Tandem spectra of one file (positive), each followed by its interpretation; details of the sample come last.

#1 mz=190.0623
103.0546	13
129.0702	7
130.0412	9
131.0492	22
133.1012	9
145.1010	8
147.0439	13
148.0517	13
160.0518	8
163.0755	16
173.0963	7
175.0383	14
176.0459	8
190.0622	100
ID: Probably not a sample metabolite as such: calcium adduct ion, CaC5H14N2O3+. Estimated probability 0.51. RT = 232 s

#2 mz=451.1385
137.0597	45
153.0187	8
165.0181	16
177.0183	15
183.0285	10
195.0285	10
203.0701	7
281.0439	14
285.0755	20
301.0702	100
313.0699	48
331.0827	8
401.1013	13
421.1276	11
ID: Precursor loses CH2O to 421.1276. By mass alone: 165.0181 C8H5O4+. RT = 246 s

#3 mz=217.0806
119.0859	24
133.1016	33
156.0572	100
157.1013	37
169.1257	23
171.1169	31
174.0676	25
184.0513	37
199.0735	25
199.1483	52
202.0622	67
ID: By mass alone: 157.1013 C12H13+. RT = 237 s

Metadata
Instrument: Q Exactive
Run type: blank
Method: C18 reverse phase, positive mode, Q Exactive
Data set: ONR Primary - Stool and Plasma
